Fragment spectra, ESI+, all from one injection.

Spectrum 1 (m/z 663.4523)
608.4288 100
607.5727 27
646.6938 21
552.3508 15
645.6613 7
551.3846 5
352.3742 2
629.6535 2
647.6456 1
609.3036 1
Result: Ion formula C42H64O4P+; adduct and structure open. A better scan would help confirm this. Some main peaks are unassigned, so the spectrum may be mixed. Eluted at 1856 s.

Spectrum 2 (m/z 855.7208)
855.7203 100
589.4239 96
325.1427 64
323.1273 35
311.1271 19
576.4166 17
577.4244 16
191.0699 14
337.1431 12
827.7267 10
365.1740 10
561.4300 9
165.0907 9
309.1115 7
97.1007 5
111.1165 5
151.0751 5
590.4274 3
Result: Neutral losses: CO to 827.7267. By mass alone: 111.1165 C8H15+, 97.1007 C7H13+. Eluted at 1853 s.

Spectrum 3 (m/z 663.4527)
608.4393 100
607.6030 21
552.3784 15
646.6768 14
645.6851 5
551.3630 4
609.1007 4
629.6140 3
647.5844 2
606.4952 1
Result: Ion formula C42H64O4P+; adduct and structure open. A better scan would help confirm this. Eluted at 1971 s.

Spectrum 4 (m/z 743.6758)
685.5996 100 C45H78N2NaO+ loss of C4H10
667.5880 74
674.3422 16
725.5919 10
675.4185 6
686.2618 4
726.3681 3
724.7809 3
668.2568 2
687.3511 1
473.2946 1
683.6166 1
707.4027 1
489.2025 1
701.6509 1
Result: Tentative composition C49H88N2NaO+. A better scan would help confirm this. (p = 0.79). Eluted at 1958 s.

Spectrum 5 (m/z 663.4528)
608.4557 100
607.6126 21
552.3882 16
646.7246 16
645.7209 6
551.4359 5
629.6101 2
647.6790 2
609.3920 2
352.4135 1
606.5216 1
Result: Ion formula C42H64O4P+; adduct and structure open. A better scan would help confirm this. Some main peaks are unassigned, so the spectrum may be mixed. Eluted at 1911 s.

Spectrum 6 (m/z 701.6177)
384.3256 100 C26H42NO+
401.3519 25 C26H45N2O+
355.2990 11 C25H39O+
105.0695 4 C8H9+
131.0854 4 C10H11+
367.2990 4 C26H39O+
117.0696 3
665.5968 2
145.1011 2
187.1479 1
201.1635 1
215.1794 1
Result: [M+H]+ of C44H80N2O4; a weak lead is CCCCCCC(O)CCCCCCCCCCC(=O)NCc1cccc(CNC(=O)CCCCCCCCCCC(O)CCCCCC)c1 or something close to it. Likely class: Fatty Acyls. (p = 0.53). Eluted at 1899 s.
Ranked candidates for C44H80N2O4 [M+H]+: CCCCCCC(O)CCCCCCCCCCC(=O)NCc1cccc(CNC(=O)CCCCCCCCCCC(O)CCCCCC)c1: 53%; other: 47%

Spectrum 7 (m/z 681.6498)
381.3832 100 C24H49N2O+
645.6280 74 C42H81N2O2+ loss of 2 H2O
364.3568 25 C24H46NO+
100.1116 14 C6H14N+
627.6177 2
384.3255 1
105.0695 1
Result: [M+H]+ of C42H84N2O4; a weak lead is CCCCCCC(O)CCCCCCCCCCC(=O)NCCCCCCNC(=O)CCCCCCCCCCC(O)CCCCCC or something close to it. Likely class: Fatty Acyls. (p = 0.59). Eluted at 1853 s.
Ranked candidates for C42H84N2O4 [M+H]+: CCCCCCC(O)CCCCCCCCCCC(=O)NCCCCCCNC(=O)CCCCCCCCCCC(O)CCCCCC: 59%; other: 41%

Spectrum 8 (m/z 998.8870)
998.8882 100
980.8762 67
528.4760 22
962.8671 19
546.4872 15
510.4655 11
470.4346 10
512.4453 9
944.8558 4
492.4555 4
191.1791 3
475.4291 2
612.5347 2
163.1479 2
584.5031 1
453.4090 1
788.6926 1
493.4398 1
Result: Neutral losses: H2O to 980.8762, 2 H2O to 962.8671. Eluted at 1891 s.

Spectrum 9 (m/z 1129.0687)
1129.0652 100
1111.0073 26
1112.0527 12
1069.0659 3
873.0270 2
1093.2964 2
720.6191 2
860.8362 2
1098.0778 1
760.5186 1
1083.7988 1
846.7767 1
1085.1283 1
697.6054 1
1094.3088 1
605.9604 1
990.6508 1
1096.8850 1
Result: Tentative composition C73H140NO6+. What was isolated is the M+2 isotope of that ion. Eluted at 1835 s.

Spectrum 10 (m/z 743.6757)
605.2343 100
386.3408 76 C26H44NO+
384.3247 69 C26H42NO+
674.3036 49
95.0849 33 C7H11+
109.1004 29 C8H13+
401.3523 27 C26H45N2O+
221.0472 22
123.1164 21 C9H15+
97.1006 20 C7H13+
237.0406 18
403.3648 17 C24H48N2NaO+
383.1826 14
111.1163 13 C8H15+
577.2390 12
137.1325 12 C10H17+
102.1272 12 C6H16N+
135.1162 11 C10H15+
Result: Tentative composition C49H88N2NaO+. A better scan would help confirm this. (p = 0.74). Eluted at 1871 s.

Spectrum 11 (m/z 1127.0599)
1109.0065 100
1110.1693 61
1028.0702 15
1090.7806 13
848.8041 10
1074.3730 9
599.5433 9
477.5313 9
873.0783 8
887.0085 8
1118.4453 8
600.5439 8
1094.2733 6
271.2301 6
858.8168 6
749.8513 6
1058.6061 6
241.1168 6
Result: Tentative composition C73H140NO6+. A better scan would help confirm this. Eluted at 1832 s.

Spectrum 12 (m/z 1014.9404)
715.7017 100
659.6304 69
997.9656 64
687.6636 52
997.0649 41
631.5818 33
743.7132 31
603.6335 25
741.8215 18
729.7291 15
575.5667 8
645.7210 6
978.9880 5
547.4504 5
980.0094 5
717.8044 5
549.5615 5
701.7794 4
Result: Tentative composition C65H124NO6+. Eluted at 1863 s.

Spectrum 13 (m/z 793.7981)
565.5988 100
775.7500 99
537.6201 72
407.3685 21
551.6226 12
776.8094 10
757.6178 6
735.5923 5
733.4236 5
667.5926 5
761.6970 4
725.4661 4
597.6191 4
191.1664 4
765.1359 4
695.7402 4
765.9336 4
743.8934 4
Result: Tentative composition C52H105O4+. A better scan would help confirm this. Eluted at 1841 s.

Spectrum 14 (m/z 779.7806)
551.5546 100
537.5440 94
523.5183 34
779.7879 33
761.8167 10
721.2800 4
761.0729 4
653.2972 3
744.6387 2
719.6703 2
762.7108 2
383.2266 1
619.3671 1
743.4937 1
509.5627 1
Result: Tentative composition C51H103O4+. A better scan would help confirm this. Some main peaks are unassigned, so the spectrum may be mixed. Eluted at 1817 s.

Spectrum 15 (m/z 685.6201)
386.3407 100 C26H44NO+
384.3254 61 C26H42NO+
105.0694 10 C8H9+
401.3514 10 C26H45N2O+
355.2985 9 C25H39O+
403.3671 8 C26H47N2O+
282.2785 7 C18H36NO+
667.6432 6
283.2816 4
131.0853 4
649.6317 3
685.6257 3 C44H81N2O3+ (precursor)
367.2995 3
117.0695 2
300.2889 2
122.0960 2
264.2684 2
301.2924 2
Result: Tentative composition C44H81N2O3+. (p = 0.67). Eluted at 1929 s.
Ranked candidates for C44H80N2O3 [M+H]+: CCCCCCCCCCCCCCCCCC(=O)NCc1cccc(CNC(=O)CCCCCCCCCCC(O)CCCCCC)c1: 15%; CCCCCCCCCCCCCCCCCC(=O)NCc1ccc(CNC(=O)CCCCCCCCCCC(O)CCCCCC)cc1 (in silico): 4%; other: 81%

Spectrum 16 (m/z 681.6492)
381.3834 100 C24H49N2O+
645.6283 79 C42H81N2O2+ loss of 2 H2O
364.3570 24 C24H46NO+
100.1116 15 C6H14N+
384.3252 2
627.6184 2
105.0697 1
Result: [M+H]+ of C42H84N2O4; a weak lead is CCCCCCC(O)CCCCCCCCCCC(=O)NCCCCCCNC(=O)CCCCCCCCCCC(O)CCCCCC or something close to it. (p = 0.59). Eluted at 1913 s.
Ranked candidates for C42H84N2O4 [M+H]+: CCCCCCC(O)CCCCCCCCCCC(=O)NCCCCCCNC(=O)CCCCCCCCCCC(O)CCCCCC: 59%; other: 41%

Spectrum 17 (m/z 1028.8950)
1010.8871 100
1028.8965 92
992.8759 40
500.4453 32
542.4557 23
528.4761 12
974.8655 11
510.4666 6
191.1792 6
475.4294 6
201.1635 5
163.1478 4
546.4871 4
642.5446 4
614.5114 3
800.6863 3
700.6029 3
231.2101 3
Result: Neutral losses: H2O to 1010.8871, 2 H2O to 992.8759, 3 H2O to 974.8655. Eluted at 1845 s.

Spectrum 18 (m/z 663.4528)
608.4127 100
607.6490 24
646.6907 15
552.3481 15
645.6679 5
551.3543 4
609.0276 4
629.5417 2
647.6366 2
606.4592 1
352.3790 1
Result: [M+H]+ of C42H63O4P, probably Tris(2,4-di-tert-butylphenyl)phosphate, CC(C)(C)c1ccc(OP(=O)(Oc2ccc(C(C)(C)C)cc2C(C)(C)C)Oc2ccc(C(C)(C)C)cc2C(C)(C)C)c(C(C)(C)C)c1. Likely class: Organic phosphoric acids and derivatives. A better scan would help confirm this. (p = 0.77). Eluted at 1949 s.
Ranked candidates for C42H63O4P [M+H]+: Tris(2,4-di-tert-butylphenyl)phosphate, CC(C)(C)c1ccc(OP(=O)(Oc2ccc(C(C)(C)C)cc2C(C)(C)C)Oc2ccc(C(C)(C)C)cc2C(C)(C)C)c(C(C)(C)C)c1: 77%; other: 23%

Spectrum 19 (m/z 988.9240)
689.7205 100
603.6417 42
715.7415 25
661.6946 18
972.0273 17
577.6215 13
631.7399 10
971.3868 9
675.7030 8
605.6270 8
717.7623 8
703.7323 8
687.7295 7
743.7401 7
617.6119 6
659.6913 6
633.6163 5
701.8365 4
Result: Tentative composition C63H122NO6+. Eluted at 1869 s.

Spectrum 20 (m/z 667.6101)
386.3405 100 C26H44NO+
384.3255 62 C26H42NO+
105.0694 19 C8H9+
385.3289 14
401.3517 8 C26H45N2O+
355.2989 6 C25H39O+
403.3661 6 C26H47N2O+
282.2785 5 C18H36NO+
649.6456 5
122.0962 4
131.0853 4
300.2891 3
145.1009 3
264.2681 3
402.3551 2
367.2984 2
117.0695 2
337.2876 2
Result: Likely formula C44H78N2O2 ([M+H]+, ion C44H79N2O2+). (p = 0.74). Eluted at 1941 s.
Ranked candidates for C44H78N2O2 [M+H]+: CCCCCCCCC=CCCCCCCCC(=O)NCc1cccc(CNC(=O)CCCCCCCCCCCCCCCCC)c1 (in silico): 11%; CCCCCCCCC=CCCCCCCCC(=O)NCc1ccc(CNC(=O)CCCCCCCCCCCCCCCCC)cc1 (in silico): 6%; other: 83%

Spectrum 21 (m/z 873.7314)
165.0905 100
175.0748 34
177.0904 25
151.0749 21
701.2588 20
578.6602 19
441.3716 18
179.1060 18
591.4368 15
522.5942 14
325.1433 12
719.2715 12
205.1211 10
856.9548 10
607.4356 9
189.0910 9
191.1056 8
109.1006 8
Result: By mass alone: 109.1006 C8H13+. Eluted at 1970 s.

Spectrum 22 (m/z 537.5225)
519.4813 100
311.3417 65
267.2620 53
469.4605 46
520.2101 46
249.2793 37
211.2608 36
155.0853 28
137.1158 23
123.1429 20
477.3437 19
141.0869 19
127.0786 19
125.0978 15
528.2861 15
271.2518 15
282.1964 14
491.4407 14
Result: Neutral losses: C5H8 to 469.4605. By mass alone: 155.0853 C12H11+. Eluted at 1825 s.

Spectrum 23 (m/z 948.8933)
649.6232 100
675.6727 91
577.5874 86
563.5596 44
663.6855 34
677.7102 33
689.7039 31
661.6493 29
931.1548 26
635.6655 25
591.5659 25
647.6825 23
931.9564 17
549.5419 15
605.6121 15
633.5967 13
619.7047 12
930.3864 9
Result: Tentative composition C60H118NO6+. Eluted at 1851 s.

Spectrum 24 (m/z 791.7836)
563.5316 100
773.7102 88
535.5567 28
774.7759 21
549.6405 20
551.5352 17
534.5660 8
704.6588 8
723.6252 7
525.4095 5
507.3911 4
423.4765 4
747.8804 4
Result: Tentative composition C52H103O4+. This ion alone may not settle the call. Eluted at 1813 s.

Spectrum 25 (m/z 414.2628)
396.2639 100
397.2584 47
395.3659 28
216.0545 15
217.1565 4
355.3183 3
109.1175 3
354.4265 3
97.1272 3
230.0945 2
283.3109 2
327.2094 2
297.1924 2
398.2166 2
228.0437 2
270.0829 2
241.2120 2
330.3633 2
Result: Tentative composition C25H36NO4+. A better scan would help confirm this. Eluted at 1921 s.

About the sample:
Source given for the study: soil microbial community
Instrument: LTQ Orbitrap Velos Pro
Preparation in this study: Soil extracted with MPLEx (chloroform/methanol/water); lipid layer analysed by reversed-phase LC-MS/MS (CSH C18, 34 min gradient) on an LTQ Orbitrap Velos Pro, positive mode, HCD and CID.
Material: arid grassland soil
Treatment: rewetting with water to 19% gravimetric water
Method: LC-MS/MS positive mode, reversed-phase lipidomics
Time: 90 min after wet-up
Title: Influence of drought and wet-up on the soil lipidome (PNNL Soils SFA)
